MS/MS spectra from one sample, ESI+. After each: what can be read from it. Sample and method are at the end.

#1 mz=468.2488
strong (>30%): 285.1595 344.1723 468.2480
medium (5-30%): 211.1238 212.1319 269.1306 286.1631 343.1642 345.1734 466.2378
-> Tentative composition C26H34N3O5+. Possibly formed in the source. RT 3.7 min.

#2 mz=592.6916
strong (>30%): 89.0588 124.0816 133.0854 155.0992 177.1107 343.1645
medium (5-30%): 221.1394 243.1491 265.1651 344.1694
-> Small ions: 89.0588 C4H9O2+. RT 4.1 min.

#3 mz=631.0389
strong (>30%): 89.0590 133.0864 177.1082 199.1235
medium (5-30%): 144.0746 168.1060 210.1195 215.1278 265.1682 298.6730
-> Small ions: 133.0864 C6H13O3+, 89.0590 C4H9O2+. RT 4.1 min.

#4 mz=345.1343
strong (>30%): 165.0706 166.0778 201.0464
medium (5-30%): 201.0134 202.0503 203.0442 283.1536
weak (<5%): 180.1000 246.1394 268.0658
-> Likely De(carboxymethoxy) cetirizine acetic acid, O=C(O)CN1CCN(C(c2ccccc2)c2ccc(Cl)cc2)CC1 (C19H21ClN2O2, [M+H]+). Likely class: Benzene and substituted derivatives. RT 4.3 min.
Candidates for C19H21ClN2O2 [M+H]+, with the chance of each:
- De(carboxymethoxy) cetirizine acetic acid, O=C(O)CN1CCN(C(c2ccccc2)c2ccc(Cl)cc2)CC1: 0.75
- something else: 0.25

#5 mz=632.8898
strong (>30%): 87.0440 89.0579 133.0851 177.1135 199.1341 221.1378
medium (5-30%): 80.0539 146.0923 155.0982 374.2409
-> Small ions: 87.0440 C4H7O2+. RT 4.3 min.

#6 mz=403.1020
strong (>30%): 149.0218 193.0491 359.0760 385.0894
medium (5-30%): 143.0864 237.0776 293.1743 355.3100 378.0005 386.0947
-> Ion C20H19O9+, likely [M+H]+ of C20H18O9; structure open. RT 4.3 min.

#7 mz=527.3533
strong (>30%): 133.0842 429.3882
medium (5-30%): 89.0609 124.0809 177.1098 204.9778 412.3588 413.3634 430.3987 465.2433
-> Tentative composition C24H51N2O10+. Another ion of the same compound would help confirm this. Much of the strong signal is not assigned to this ion. RT 4.4 min.

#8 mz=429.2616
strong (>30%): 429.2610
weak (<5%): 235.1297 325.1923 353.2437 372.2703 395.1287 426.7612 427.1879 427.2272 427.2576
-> Tentative composition C24H38NaO5+. This scan alone may not settle the call. RT 4.5 min.

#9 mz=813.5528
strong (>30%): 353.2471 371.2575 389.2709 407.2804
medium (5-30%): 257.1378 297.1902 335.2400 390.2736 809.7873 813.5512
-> Tentative composition C48H77O10+. RT 4.5 min.

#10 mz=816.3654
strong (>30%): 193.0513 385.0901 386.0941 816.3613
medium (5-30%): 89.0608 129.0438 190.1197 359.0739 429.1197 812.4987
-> Small ions: 129.0438 C8H5N2+. RT 4.6 min.

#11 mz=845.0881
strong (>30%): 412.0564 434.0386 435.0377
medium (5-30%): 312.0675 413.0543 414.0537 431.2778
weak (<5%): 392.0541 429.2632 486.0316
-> Tentative composition C34H24F6N6NaO8S2+. RT 4.7 min.

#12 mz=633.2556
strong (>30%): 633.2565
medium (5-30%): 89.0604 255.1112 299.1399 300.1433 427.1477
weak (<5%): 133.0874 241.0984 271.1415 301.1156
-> Tentative composition C33H37N4O9+. This spectrum alone may not be enough to confirm it. RT 4.8 min.

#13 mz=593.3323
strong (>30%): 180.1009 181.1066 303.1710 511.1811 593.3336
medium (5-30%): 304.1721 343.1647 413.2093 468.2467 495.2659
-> Ion C33H45N4O6+, likely [M+H]+ of C33H44N4O6; structure open. Likely class: Tetrapyrroles and derivatives. RT 4.9 min.
Candidates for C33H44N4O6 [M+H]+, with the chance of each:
- Urobilinogen, CCC1=C(C)C(Cc2[nH]c(Cc3[nH]c(CC4NC(=O)C(C)=C4CC)c(C)c3CCC(=O)O)c(CCC(=O)O)c2C)NC1=O: 0.47
- CCC1=C(C)C(Cc2[nH]c(Cc3[nH]c(CC4NC(=O)C(CC)=C4C)c(C)c3CCC(=O)O)c(CCC(=O)O)c2C)NC1=O: 0.04
- CCC1=C(C)C(Cc2[nH]c(Cc3[nH]c(C=C4NC(=O)C(C)C4CC)c(C)c3CCC(=O)O)c(CCC(=O)O)c2C)NC1=O: 0.03
- something else: 0.46

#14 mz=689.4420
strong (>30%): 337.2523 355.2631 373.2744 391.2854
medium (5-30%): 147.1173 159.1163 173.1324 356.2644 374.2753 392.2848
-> Small ions: 173.1324 C13H17+, 159.1163 C12H15+, 147.1173 C11H15+. RT 5.1 min.

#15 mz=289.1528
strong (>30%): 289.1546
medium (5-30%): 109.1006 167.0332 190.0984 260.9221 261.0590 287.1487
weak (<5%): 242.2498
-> Ion formula C12H27NaO4P+; adduct and structure open. Another ion of the same compound would help confirm this. RT 5.2 min.

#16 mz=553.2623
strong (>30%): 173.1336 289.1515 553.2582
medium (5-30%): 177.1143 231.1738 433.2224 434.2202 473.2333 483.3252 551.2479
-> Tentative composition C26H42NaO11+. This scan alone may not settle the call. RT 5.3 min.

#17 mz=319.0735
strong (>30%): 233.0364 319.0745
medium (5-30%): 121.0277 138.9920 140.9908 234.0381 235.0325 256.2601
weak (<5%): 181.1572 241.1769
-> Tentatively Fenofibric acid, CC(C)(Oc1ccc(C(=O)c2ccc(Cl)cc2)cc1)C(=O)O (C17H15ClO4, [M+H]+). Likely class: Benzene and substituted derivatives. This scan alone may not settle the call. RT 5.3 min.
Candidates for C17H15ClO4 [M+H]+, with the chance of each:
- Fenofibric acid, CC(C)(Oc1ccc(C(=O)c2ccc(Cl)cc2)cc1)C(=O)O: 0.54
- 2-[2-(4-chlorobenzoyl)phenoxy]-2-methylpropanoic acid, CC(C)(Oc1ccccc1C(=O)c1ccc(Cl)cc1)C(=O)O: 0.03
- something else: 0.43

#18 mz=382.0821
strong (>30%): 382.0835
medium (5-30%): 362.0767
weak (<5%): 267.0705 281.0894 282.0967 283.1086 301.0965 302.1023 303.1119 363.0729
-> Likely celecoxib, Cc1ccc(-c2cc(C(F)(F)F)nn2-c2ccc(S(N)(=O)=O)cc2)cc1 (C17H14F3N3O2S, [M+H]+). Likely class: Azoles. RT 5.6 min.
Candidates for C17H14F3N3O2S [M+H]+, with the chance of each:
- celecoxib, Cc1ccc(-c2cc(C(F)(F)F)nn2-c2ccc(S(N)(=O)=O)cc2)cc1: 0.78
- Cc1cccc(-c2cc(C(F)(F)F)nn2-c2ccc(S(N)(=O)=O)cc2)c1: 0.04
- something else: 0.18

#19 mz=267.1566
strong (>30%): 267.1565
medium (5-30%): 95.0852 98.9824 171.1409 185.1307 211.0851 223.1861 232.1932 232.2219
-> Ion C13H24NaO4+, likely [M+Na]+ of C13H24O4; structure open. RT 6.0 min.

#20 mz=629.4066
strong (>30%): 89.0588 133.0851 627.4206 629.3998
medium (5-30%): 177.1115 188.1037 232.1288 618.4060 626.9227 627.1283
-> Small ions: 89.0588 C4H9O2+. RT 6.7 min.

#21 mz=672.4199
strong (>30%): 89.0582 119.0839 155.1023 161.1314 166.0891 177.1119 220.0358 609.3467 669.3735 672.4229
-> Small ions: 161.1314 C12H17+. RT 6.7 min.

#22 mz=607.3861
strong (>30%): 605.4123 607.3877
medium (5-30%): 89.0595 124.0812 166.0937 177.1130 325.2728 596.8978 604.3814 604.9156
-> Small ions: 89.0595 C4H9O2+. RT 6.8 min.

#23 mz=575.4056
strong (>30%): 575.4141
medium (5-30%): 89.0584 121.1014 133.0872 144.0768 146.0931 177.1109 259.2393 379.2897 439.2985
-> Small ions: 121.1014 C9H13+. RT 6.8 min.

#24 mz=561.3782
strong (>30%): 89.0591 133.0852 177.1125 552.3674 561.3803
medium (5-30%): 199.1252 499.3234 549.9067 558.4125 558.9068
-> Small ions: 89.0591 C4H9O2+. RT 6.8 min.

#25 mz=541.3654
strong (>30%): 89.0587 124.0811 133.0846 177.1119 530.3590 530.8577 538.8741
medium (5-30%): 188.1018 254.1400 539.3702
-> Small ions: 89.0587 C4H9O2+. RT 6.8 min.

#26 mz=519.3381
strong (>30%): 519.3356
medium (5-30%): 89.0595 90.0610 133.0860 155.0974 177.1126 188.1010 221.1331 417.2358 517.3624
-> Small ions: 133.0860 C6H13O3+, 89.0595 C4H9O2+. RT 6.8 min.

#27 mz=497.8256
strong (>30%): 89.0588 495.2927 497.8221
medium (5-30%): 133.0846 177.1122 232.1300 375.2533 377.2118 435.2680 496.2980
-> Small ions: 89.0588 C4H9O2+. RT 6.8 min.

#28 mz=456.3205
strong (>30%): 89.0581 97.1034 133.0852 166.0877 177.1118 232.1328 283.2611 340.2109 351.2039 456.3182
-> Unknown. RT 7.5 min.

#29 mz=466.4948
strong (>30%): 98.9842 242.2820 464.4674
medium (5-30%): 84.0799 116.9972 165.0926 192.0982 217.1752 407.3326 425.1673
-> Small ions: 84.0799 C5H10N+. RT 8.5 min.

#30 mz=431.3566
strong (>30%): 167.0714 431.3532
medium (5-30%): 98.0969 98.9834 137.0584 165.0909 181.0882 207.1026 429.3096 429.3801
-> Small ions: 98.0969 C6H12N+. RT 8.7 min.

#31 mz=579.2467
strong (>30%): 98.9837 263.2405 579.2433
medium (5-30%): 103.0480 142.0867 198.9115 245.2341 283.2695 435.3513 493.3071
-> Small ions: 142.0867 C7H12NO2+. RT 8.9 min.

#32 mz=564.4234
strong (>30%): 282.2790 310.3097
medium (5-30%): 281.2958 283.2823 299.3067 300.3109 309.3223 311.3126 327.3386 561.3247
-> Tentative composition C33H58NO6+. RT 9.3 min.

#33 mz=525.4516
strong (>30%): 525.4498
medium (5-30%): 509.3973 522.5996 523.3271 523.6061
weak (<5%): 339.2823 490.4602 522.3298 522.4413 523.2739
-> Tentative composition C32H61O5+. Another ion of the same compound would help confirm this. RT 9.7 min.

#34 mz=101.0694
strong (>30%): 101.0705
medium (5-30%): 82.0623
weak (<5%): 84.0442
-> Tentative composition C4H9N2O+. RT 9.7 min.

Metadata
Organism: Homo sapiens
Mass spectrometer: maXis impact HD
This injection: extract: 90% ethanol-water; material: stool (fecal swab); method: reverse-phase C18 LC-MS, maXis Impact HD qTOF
Dataset: American Gut Phase 1 - Metabolomics
Tags: human, stool, fecal, metabolome
MassIVE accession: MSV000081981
